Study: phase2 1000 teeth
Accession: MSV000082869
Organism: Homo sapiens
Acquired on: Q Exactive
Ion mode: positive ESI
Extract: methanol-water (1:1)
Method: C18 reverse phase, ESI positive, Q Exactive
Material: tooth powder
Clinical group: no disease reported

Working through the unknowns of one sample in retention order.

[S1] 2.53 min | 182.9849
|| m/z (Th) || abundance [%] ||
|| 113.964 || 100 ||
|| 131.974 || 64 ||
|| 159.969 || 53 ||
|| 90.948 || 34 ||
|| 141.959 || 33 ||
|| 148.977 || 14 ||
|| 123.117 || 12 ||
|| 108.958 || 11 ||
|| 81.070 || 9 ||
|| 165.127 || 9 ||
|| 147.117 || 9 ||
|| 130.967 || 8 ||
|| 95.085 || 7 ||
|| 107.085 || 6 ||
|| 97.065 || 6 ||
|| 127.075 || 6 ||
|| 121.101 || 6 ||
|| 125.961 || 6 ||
Probably not a sample metabolite as such: iron adduct ion, FeC5H7N2O2+. This scan alone may not settle the call. Confidence 0.92.

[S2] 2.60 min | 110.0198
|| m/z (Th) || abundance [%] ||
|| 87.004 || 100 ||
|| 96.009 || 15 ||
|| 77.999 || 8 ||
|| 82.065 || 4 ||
Probably not a sample metabolite as such: magnesium adduct ion, MgC2H4N3O+. This scan alone may not settle the call. Confidence 0.90.

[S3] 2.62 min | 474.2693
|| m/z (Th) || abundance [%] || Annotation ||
|| 116.107 || 100 || C6H14NO+ ||
|| 474.271 || 68 || C23H40NO9+ (precursor) ||
|| 260.149 || 58 || C12H22NO5+ ||
|| 123.117 || 39 || C9H15+ ||
|| 84.081 || 19 || C5H10N+ ||
|| 81.070 || 16 || C6H9+ ||
|| 159.065 || 16 || C7H11O4+ ||
|| 115.038 || 10 || C5H7O3+ ||
|| 146.118 || 8 || C7H16NO2+ ||
|| 142.123 || 7 || C8H16NO+ ||
|| 120.081 || 7 || C8H10N+ ||
|| 76.076 || 6 || C3H10NO+ ||
|| 102.091 || 6 || C5H12NO+ ||
|| 220.119 || 5 || C9H18NO5+ ||
|| 128.107 || 5 || C7H14NO+ ||
|| 86.096 || 3 ||  ||
|| 99.044 || 3 ||  ||
|| 286.165 || 3 ||  ||
Composition C23H40NO9+; not identified further. This scan alone may not settle the call. Confidence 0.91.

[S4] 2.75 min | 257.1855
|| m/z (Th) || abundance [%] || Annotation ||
|| 195.138 || 100 || C12H19O2+ loss of CH6N2O ||
|| 139.075 || 87 || C8H11O2+ ||
|| 241.143 || 36 ||  ||
|| 111.080 || 28 || C7H11O+ ||
|| 240.159 || 25 || C13H22NO3+ loss of NH3 ||
|| 223.133 || 13 ||  ||
|| 151.148 || 6 || C11H19+ ||
|| 115.039 || 3 ||  ||
|| 149.132 || 2 ||  ||
|| 95.085 || 2 ||  ||
|| 97.065 || 2 ||  ||
|| 110.060 || 2 ||  ||
|| 109.101 || 2 ||  ||
|| 123.117 || 2 ||  ||
|| 93.070 || 2 ||  ||
|| 83.086 || 2 ||  ||
|| 102.091 || 1 ||  ||
|| 167.143 || 1 ||  ||
Likely formula C13H21NO3 ([M+NH4]+, ion C13H25N2O3+). Confidence 0.83.

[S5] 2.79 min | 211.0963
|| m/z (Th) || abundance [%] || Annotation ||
|| 149.060 || 100 || C9H9O2+ (piece *CCOC(=O)c1ccccc1) ||
|| 105.033 || 69 || C7H5O+ benzoyl ||
|| 81.070 || 2 ||  ||
|| 93.070 || 2 ||  ||
|| 95.086 || 2 ||  ||
|| 175.148 || 2 ||  ||
|| 107.085 || 2 ||  ||
|| 151.112 || 2 ||  ||
|| 133.101 || 2 ||  ||
|| 147.117 || 1 ||  ||
|| 98.060 || 1 ||  ||
|| 119.086 || 1 ||  ||
Likely 2-(2-Hydroxyethoxy)ethyl benzoate, O=C(OCCOCCO)c1ccccc1 (C11H14O4, [M+H]+). Confidence 0.75.
Possible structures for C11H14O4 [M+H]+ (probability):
- 2-(2-Hydroxyethoxy)ethyl benzoate, O=C(OCCOCCO)c1ccccc1: 0.75
- something else: 0.25

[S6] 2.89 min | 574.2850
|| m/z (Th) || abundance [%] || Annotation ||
|| 159.065 || 100 || C7H11O4+ ||
|| 216.123 || 72 || C10H18NO4+ ||
|| 360.165 || 66 || C16H26NO8+ ||
|| 574.285 || 46 || C27H44NO12+ (precursor) ||
|| 123.117 || 34 || C9H15+ ||
|| 99.044 || 26 || C5H7O2+ ||
|| 84.081 || 16 || C5H10N+ ||
|| 81.070 || 15 || C6H9+ ||
|| 115.039 || 13 || C5H7O3+ ||
|| 102.091 || 11 || C5H12NO+ ||
|| 242.139 || 5 || C12H20NO4+ ||
|| 145.050 || 4 ||  ||
|| 386.182 || 4 ||  ||
|| 320.133 || 3 ||  ||
|| 95.085 || 3 ||  ||
|| 176.092 || 2 ||  ||
|| 87.044 || 1 ||  ||
|| 246.133 || 1 ||  ||
Tentative composition C27H44NO12+. Confidence 0.78.

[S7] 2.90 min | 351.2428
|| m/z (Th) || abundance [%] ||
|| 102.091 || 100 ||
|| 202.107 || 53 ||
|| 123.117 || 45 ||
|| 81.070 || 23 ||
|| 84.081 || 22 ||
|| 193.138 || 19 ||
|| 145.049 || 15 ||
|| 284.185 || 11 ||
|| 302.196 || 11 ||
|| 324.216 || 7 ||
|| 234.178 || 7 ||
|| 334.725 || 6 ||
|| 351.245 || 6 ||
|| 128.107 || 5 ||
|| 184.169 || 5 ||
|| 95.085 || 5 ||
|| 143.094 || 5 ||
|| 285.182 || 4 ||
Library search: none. Formula: undetermined. Fragments with one fitting formula: 128.107 C7H14NO+, 123.117 C9H15+, 102.091 C5H12NO+, 95.085 C7H11+, 84.081 C5H10N+, 81.070 C6H9+. Often a marker: 84.081 (lysine or pipecolate immonium); isomers are possible.

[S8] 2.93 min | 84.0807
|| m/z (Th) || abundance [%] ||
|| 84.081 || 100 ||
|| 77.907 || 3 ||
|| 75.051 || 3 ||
Tentative composition C5H10N+. Possibly formed in the source.
